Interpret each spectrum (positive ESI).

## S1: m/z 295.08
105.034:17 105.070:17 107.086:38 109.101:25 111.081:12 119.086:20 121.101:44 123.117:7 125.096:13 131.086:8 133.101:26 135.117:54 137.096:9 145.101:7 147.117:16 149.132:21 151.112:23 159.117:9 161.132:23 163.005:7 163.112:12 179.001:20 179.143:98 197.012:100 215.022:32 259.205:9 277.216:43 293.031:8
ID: Fragments with one fitting formula: 137.096 C9H13O+, 133.101 C10H13+, 131.086 C10H11+, 125.096 C8H13O+, 119.086 C9H11+, 111.081 C7H11O+, 109.101 C8H13+, 107.086 C8H11+, 105.070 C8H9+. Retention time: 327 s.

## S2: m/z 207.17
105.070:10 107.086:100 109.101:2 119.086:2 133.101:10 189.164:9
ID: Not annotated. Retention time: 322 s.

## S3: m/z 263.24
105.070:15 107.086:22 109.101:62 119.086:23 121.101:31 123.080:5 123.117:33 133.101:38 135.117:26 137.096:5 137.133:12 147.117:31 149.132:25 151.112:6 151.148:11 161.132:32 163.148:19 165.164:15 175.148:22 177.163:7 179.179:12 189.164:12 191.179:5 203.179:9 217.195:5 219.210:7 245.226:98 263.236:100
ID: Unassigned. Retention time: 330 s.

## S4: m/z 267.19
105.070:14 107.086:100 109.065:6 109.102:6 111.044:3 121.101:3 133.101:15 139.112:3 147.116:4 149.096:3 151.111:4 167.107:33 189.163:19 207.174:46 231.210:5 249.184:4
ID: Fragments with one fitting formula: 133.101 C10H13+, 109.102 C8H13+, 107.086 C8H11+, 105.070 C8H9+. Retention time: 323 s.

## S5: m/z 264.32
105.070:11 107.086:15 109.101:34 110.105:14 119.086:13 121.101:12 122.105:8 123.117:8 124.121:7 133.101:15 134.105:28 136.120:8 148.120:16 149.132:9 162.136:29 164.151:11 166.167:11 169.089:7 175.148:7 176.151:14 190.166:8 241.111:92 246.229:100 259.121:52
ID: No confident match or formula. Retention time: 330 s.

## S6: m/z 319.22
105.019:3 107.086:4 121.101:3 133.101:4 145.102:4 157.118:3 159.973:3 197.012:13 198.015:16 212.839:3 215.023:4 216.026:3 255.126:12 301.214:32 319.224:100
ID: Fragments with one fitting formula: 145.102 C11H13+, 133.101 C10H13+, 107.086 C8H11+. Retention time: 321 s.

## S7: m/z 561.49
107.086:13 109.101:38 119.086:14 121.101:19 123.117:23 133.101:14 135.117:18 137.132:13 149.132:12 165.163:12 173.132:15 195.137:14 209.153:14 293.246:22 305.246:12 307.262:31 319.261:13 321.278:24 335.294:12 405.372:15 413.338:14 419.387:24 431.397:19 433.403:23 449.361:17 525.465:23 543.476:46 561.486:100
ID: Fragments with one fitting formula: 173.132 C13H17+, 165.163 C12H21+, 149.132 C11H17+, 137.132 C10H17+, 135.117 C10H15+, 133.101 C10H13+, 123.117 C9H15+, 119.086 C9H11+, 109.101 C8H13+, 107.086 C8H11+. Retention time: 333 s.

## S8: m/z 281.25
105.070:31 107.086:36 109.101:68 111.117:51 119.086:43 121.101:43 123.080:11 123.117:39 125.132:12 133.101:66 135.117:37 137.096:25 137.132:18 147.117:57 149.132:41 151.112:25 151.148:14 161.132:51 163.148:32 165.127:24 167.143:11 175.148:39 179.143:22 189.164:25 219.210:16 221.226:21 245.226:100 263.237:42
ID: Unassigned. Retention time: 328 s.

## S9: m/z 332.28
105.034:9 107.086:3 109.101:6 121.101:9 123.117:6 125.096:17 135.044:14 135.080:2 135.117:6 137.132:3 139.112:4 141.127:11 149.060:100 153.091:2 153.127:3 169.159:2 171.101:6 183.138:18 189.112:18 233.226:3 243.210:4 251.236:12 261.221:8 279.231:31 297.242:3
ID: Fragments with one fitting formula: 141.127 C9H17O+, 125.096 C8H13O+, 123.117 C9H15+, 109.101 C8H13+. Retention time: 321 s.

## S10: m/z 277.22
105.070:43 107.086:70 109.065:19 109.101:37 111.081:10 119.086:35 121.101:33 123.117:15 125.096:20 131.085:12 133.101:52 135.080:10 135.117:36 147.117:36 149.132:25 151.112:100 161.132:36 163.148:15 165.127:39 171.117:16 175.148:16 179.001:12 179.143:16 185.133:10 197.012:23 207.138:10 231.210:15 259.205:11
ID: Not annotated. Retention time: 332 s.

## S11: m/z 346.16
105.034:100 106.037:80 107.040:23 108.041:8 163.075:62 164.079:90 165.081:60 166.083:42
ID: No annotation. Retention time: 331 s.

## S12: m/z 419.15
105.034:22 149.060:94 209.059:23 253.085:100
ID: No confident match or formula. Retention time: 323 s.

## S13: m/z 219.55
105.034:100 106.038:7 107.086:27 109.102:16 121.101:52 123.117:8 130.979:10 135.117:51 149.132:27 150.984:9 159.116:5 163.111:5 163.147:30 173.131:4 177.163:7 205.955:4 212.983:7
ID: Unknown. Retention time: 321 s.

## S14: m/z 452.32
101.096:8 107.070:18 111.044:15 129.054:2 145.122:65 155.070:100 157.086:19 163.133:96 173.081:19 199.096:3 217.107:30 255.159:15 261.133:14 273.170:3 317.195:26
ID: Fragments with one fitting formula: 173.081 C8H13O4+, 163.133 C8H19O3+, 157.086 C8H13O3+, 155.070 C8H11O3+, 145.122 C8H17O2+, 111.044 C6H7O2+, 107.070 C4H11O3+, 101.096 C6H13O+. Retention time: 321 s.

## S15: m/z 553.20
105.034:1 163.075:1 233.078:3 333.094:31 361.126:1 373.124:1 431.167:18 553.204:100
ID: No confident match or formula. Retention time: 330 s.

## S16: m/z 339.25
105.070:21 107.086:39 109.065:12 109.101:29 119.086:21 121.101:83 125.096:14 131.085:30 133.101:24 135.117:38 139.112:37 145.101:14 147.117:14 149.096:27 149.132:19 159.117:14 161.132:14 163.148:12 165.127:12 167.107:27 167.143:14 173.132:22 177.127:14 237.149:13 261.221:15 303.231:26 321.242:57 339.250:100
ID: Fragments with one fitting formula: 139.112 C9H15O+, 135.117 C10H15+, 133.101 C10H13+, 131.085 C10H11+, 125.096 C8H13O+, 109.101 C8H13+, 109.065 C7H9O+, 107.086 C8H11+, 105.070 C8H9+. Retention time: 324 s.

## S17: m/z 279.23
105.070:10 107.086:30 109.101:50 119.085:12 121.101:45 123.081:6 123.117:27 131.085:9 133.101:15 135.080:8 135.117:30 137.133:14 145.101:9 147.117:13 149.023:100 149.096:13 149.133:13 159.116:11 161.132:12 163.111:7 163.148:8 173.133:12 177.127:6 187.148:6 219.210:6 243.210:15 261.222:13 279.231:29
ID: Fragments with one fitting formula: 163.148 C12H19+, 163.111 C11H15O+, 149.133 C11H17+, 149.096 C10H13O+, 147.117 C11H15+, 137.133 C10H17+, 135.117 C10H15+, 135.080 C9H11O+, 133.101 C10H13+, 123.117 C9H15+, 123.081 C8H11O+, 119.085 C9H11+, 105.070 C8H9+. Retention time: 333 s.

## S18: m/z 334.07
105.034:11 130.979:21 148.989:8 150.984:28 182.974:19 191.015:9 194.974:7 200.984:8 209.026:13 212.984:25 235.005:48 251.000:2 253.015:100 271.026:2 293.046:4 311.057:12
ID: Probably not a sample metabolite as such: iron adduct ion, FeC13H21NO4Na+. Confidence 0.58. Retention time: 327 s.

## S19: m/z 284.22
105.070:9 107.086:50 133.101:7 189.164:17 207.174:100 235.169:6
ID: No annotation. Retention time: 323 s.

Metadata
Listed for the study as a whole: Homo sapiens, Felis catus
Instrument: qExactive
Method: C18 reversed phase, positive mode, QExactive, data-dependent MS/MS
Extract: 70% methanol swab extract
Project: Fermentation Festival Samples GNPS
